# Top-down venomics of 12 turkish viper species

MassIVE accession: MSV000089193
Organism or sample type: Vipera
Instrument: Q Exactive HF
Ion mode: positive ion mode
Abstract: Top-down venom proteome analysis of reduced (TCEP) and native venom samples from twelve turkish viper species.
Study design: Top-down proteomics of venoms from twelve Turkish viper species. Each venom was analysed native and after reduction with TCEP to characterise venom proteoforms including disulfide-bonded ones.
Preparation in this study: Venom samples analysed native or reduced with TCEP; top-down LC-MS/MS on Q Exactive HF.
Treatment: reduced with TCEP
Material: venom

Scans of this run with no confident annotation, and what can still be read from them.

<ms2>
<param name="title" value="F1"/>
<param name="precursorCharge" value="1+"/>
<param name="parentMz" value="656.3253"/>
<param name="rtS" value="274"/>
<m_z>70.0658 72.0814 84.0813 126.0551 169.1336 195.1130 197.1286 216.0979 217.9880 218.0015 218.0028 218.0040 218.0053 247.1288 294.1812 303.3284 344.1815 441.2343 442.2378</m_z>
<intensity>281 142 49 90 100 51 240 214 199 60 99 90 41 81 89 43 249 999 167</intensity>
<ann>"C4H8N+" "C4H10N+" "C5H10N+" "C6H8NO2+" "C9H17N2O+" "C10H15N2O2+" "C10H17N2O2+" "C8H14N3O4+" "" "" "" "C5H4N3O7+" "" "C10H19N2O5+" "C15H24N3O3+" "" "C15H26N3O6+" "" ""</ann>
</ms2>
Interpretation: Tentative composition C28H46N7O11+. The call may need more than this one scan.

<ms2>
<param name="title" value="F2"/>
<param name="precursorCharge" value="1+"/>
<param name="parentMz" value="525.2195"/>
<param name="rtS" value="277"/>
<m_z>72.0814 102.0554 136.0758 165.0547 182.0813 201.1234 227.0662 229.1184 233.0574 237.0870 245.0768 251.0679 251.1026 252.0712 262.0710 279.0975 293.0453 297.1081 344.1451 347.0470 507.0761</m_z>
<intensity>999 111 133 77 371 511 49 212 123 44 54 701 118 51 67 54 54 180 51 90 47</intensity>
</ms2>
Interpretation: Low-mass fragments fit 136.0758 C8H10NO+, 102.0554 C4H8NO2+.

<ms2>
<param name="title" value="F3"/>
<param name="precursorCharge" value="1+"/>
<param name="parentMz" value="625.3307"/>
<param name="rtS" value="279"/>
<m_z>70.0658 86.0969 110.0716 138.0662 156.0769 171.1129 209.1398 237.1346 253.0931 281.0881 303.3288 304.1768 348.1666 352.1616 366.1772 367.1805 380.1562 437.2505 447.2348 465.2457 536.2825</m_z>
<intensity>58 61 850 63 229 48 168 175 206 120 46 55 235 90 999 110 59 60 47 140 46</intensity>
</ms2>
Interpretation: Low-mass fragments fit 156.0769 C6H10N3O2+, 138.0662 C6H8N3O+, 110.0716 C5H8N3+, 86.0969 C5H12N+.
